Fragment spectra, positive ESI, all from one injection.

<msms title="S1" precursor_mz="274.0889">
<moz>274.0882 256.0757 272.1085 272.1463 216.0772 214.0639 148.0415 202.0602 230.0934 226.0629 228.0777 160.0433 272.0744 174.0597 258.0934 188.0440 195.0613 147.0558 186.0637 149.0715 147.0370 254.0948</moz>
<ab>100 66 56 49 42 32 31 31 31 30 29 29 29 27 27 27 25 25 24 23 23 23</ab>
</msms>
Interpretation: Ion formula probably C15H13FNO3+. Much of the strong signal is not assigned to this ion. Observed at 3.2 min.

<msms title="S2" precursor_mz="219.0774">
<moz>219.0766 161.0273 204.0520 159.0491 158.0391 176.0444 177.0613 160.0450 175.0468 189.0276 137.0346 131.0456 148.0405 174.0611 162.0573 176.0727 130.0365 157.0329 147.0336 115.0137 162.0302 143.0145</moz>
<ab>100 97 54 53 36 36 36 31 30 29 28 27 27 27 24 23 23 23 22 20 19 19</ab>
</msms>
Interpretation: Ion formula probably C11H11N2O3+. This spectrum alone may not be enough to confirm it. Much of the strong signal is not assigned to this ion. Observed at 3.3 min.

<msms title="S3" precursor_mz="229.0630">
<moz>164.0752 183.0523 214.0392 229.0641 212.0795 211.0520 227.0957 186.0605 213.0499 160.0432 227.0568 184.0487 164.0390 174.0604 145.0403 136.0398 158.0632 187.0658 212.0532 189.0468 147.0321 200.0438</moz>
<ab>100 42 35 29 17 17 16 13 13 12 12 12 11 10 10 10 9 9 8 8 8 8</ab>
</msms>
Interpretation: Ion formula probably C12H9N2O3+. A better scan would help confirm this. Much of the strong signal is not assigned to this ion. Observed at 3.4 min.

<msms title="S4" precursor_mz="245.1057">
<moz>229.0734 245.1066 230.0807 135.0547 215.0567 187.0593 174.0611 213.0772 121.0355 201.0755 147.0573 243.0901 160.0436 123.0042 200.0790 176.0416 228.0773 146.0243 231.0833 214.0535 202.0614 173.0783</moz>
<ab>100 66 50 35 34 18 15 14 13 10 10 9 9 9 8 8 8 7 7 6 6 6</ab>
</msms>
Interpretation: Ranked ion formulas (unconfirmed): C12H13N4O2+ 0.47; C11H18ClN2O2+ 0.18. Observed at 3.5 min.

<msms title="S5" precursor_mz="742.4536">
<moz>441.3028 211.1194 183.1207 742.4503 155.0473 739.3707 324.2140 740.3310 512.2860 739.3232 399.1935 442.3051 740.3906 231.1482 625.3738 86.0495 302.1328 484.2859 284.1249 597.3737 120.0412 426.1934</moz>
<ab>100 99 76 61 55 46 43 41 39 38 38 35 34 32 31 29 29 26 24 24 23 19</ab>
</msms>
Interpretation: Ion formula probably C38H60N7O8+. This spectrum alone may not be enough to confirm it. Estimated probability 0.52. Observed at 3.6 min.
Peaks: 155.0473 C9H5N3+•; 211.1194 C9H15N4O2+; 231.1482 C14H19N2O+; 426.1934 C24H28NO6+; 484.2859 C21H38N7O6+; 597.3737 C32H49N6O5+; 742.4503 precursor
Possible structures for C38H59N7O8 [M+H]+ (probability): CCC(C)C(NC(=O)C(NC(=O)C1CCCN1C(=O)C(Cc1ccccc1)NC(=O)C1CCCN1C(=O)CN)C(C)CC)C(=O)NC(C(=O)O)C(C)C 0.11; CCC(C)C(NC(=O)C1CCCN1C(=O)C(Cc1ccccc1)NC(=O)C1CCCN1C(=O)CN)C(=O)NC(CC(C)C)C(=O)NC(C(=O)O)C(C)C 0.06; other 0.83

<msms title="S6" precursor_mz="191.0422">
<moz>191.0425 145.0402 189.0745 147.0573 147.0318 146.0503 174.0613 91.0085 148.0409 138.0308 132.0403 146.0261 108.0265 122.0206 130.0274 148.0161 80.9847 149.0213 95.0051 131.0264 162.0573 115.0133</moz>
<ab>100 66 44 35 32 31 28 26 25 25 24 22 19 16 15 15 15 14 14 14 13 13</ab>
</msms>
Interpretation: Reads as calcium adduct ion (CaC6H15O2S+). Estimated probability 0.55. Observed at 3.8 min.

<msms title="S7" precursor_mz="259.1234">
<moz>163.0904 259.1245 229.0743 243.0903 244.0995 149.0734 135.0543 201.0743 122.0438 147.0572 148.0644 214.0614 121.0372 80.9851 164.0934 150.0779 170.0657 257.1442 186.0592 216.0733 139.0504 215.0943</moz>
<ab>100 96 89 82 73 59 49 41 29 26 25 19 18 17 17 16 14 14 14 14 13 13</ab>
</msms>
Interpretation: Ranked ion formulas (unconfirmed): C10H19N4O2S+ 0.67. Top candidate: [M+H]+ of C10H18N4O2S. Under C10H19N4O2S+: main product ions: 243.0903 C9H15N4O2S+, 229.0743 C8H13N4O2S+, 186.0592 C8H12NO2S+, 163.0904 C6H15N2OS+, 149.0734 C5H13N2OS+, 139.0504 C6H7N2O2+, 135.0543 C7H7N2O+. Observed at 3.8 min.

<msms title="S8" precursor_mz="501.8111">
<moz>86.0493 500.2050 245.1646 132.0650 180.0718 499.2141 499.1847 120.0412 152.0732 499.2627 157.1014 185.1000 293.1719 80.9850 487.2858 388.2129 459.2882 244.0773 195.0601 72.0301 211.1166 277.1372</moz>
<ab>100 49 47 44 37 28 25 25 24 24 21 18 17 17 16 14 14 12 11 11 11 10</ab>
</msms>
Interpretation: Low-mass fragments fit 157.1014 C12H13+, 132.0650 C5H10NO3+. Observed at 3.8 min.

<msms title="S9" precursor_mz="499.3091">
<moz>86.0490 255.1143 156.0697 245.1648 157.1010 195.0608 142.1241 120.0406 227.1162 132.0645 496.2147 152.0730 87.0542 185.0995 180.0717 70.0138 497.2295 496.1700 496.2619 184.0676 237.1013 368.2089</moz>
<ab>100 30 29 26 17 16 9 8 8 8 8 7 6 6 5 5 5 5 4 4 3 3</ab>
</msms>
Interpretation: Low-mass fragments fit 157.1010 C12H13+, 132.0645 C5H10NO3+. Observed at 4.0 min.

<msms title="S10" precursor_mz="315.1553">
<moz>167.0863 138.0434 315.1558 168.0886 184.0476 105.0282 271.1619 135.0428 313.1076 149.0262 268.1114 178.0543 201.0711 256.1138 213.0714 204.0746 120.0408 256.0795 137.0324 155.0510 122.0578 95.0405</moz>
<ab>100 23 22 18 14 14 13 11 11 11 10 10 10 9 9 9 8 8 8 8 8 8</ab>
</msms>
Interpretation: Ranked ion formulas (unconfirmed): C14H23N2O6+ 0.34. Observed at 4.1 min.

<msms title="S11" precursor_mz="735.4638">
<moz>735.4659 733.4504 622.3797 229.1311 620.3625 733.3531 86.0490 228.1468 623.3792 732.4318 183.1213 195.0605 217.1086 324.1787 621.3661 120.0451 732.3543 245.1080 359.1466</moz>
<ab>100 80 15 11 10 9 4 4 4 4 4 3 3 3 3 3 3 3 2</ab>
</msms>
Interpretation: Ranked ion formulas (unconfirmed): C36H67N2O13+ 0.30. Observed at 4.3 min.

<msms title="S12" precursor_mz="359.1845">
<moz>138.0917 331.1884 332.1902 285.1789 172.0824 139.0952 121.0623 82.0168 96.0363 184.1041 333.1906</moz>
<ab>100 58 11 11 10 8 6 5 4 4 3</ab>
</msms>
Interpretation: Precursor loses CO to 331.1884. Observed at 4.3 min.

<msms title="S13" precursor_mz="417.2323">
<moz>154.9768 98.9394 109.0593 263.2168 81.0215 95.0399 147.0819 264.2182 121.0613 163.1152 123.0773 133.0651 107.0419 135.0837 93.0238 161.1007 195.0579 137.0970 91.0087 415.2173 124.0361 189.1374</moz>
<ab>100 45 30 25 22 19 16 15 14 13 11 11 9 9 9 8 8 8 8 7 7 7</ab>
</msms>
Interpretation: Low-mass fragments fit 137.0970 C9H13O+. Observed at 5.2 min.

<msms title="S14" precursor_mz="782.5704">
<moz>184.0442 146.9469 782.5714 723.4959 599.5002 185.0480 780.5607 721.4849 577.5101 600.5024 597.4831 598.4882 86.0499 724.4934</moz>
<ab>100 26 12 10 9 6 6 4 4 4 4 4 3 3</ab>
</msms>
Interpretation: Ion formula probably C44H81NO8P+. Another ion of the same compound would help confirm this. Observed at 6.4 min.

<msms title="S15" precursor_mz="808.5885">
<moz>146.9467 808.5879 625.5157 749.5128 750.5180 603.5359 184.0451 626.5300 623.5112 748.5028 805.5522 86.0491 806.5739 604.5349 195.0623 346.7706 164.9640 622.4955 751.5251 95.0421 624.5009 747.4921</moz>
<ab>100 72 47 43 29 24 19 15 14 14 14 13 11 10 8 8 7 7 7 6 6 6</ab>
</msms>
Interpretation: A weak lead: PC 36:2, C44H84NO8P, [M+Na]+. Estimated probability 0.62. Observed at 6.4 min.
Peaks: 146.9467 C3O5P+; 195.0623 C8H12NaO4+; 623.5112 C36H73NaO4P+; 749.5128 C41H75NaO8P+ loss of C3H9N; 750.5180 C41H76NaO8P+•; 751.5251 C41H77NaO8P+ loss of C3H7N; 808.5879 precursor

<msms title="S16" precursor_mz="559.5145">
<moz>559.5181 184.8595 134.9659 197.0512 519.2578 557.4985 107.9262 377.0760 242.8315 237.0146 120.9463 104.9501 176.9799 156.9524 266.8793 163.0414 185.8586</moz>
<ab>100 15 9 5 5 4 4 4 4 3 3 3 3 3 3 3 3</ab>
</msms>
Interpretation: Reads as inorganic or metal-containing ion. A better scan would help confirm this. Estimated probability 0.70. Observed at 7.3 min.

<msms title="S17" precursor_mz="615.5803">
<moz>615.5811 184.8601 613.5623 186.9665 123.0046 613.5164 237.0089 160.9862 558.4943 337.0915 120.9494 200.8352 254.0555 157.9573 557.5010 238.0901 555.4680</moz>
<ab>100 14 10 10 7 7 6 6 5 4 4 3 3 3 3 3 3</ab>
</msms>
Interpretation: Reads as inorganic or metal-containing ion. A better scan would help confirm this. Estimated probability 0.74. Observed at 7.4 min.

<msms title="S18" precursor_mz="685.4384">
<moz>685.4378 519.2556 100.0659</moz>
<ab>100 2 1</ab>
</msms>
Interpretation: Ion formula probably C42H63NaO4P+. Another ion of the same compound would help confirm this. Observed at 7.9 min.

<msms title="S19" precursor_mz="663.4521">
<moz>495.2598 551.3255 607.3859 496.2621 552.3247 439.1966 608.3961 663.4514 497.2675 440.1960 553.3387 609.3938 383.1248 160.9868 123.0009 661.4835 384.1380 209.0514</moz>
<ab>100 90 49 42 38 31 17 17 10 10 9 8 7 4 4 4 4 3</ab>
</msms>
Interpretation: Ion formula probably C42H64O4P+. Another ion of the same compound would help confirm this. Much of the strong signal is not assigned to this ion. Observed at 8.3 min.

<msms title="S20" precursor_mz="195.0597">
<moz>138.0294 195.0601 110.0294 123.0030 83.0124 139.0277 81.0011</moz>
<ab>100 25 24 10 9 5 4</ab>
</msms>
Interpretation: No annotation. Observed at 8.3 min.

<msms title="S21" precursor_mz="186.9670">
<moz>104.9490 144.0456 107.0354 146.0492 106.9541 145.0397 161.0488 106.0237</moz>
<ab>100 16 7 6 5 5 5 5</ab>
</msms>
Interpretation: Reads as inorganic or metal-containing ion. A better scan would help confirm this. Estimated probability 0.71. Observed at 9.2 min.

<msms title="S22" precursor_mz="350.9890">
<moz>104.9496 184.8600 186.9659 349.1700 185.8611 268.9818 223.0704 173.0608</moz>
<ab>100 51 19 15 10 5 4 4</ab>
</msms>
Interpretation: Reads as inorganic or metal-containing ion. Estimated probability 0.80. Observed at 9.2 min.

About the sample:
Acquired on: impact HD
Study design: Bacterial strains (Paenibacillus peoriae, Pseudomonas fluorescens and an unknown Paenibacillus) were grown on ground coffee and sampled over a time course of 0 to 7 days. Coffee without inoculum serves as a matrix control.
Run type: medium control
Time: day 2
Material: ground coffee culture extract
Extract: 50% methanol in water
Dataset: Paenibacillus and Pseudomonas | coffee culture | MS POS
Keywords: Coffee, Microbial culture
